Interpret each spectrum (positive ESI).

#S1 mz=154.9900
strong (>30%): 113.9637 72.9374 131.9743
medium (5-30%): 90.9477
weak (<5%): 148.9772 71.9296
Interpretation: Likely inorganic or metal-containing ion. (p = 0.80). Retention 5.5 min.

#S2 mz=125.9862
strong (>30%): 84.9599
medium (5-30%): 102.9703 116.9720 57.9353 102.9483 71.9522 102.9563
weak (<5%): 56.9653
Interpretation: Likely inorganic or metal-containing ion. (p = 0.80). Retention 5.5 min.

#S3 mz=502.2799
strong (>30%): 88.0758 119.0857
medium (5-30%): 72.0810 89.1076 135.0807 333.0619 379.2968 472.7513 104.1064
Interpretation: Fragments with one fitting formula: 135.0807 C9H11O+, 119.0857 C9H11+, 104.1064 C5H14NO+, 89.1076 C4H13N2+, 88.0758 C4H10NO+, 72.0810 C4H10N+. Retention 5.5 min.

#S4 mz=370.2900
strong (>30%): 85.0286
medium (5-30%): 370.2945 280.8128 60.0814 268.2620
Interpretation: Fragments with one fitting formula: 85.0286 C4H5O2+, 60.0814 C3H10N+. Often a marker: 85.0286 (the acylcarnitine marker); isomers are possible. Retention 5.6 min.

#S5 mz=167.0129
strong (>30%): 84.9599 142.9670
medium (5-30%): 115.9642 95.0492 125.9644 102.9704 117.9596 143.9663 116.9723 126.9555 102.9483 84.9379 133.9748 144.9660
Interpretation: Likely inorganic or metal-containing ion. (p = 0.80). Retention 5.6 min.

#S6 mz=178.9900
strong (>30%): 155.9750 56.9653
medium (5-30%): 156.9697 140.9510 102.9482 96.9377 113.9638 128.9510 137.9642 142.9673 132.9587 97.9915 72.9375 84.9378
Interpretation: Likely inorganic or metal-containing ion. (p = 0.80). Retention 5.6 min.

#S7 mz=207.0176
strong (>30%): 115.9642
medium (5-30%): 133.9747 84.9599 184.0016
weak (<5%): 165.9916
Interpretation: Likely inorganic or metal-containing ion. (p = 0.80). Retention 5.6 min.

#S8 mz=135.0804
strong (>30%): 107.0855 [C8H11+]
medium (5-30%): 117.9599 76.9333 135.0805 [C9H11O+ precursor] 91.0541 [C7H7+] 55.9349 105.0701 [C8H9+] 72.9375 94.9436 93.0699 [C7H9+] 94.8992 79.0545 [C6H7+]
weak (<5%): 90.9480 118.9672
Interpretation: C9H11O+; most likely C9H10O as [M+H]+. No structure assigned. A better scan would help confirm this. (p = 0.78). Retention 5.6 min.
Ranked candidates for C9H10O [M+H]+: Cinnamic alcohol, OCC=Cc1ccccc1 8%; 2,4-Dimethylbenzaldehyde, Cc1ccc(C=O)c(C)c1 7%; 3,4-Dimethylbenzaldehyde, Cc1ccc(C=O)cc1C 3%; other 82%

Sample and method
Species: Mus musculus
Instrument: Q Exactive
Preparation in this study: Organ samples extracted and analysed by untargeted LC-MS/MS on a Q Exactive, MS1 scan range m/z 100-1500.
Material: lung
Sex: female
Data set: ABX 3D Mouse Plates 22-28
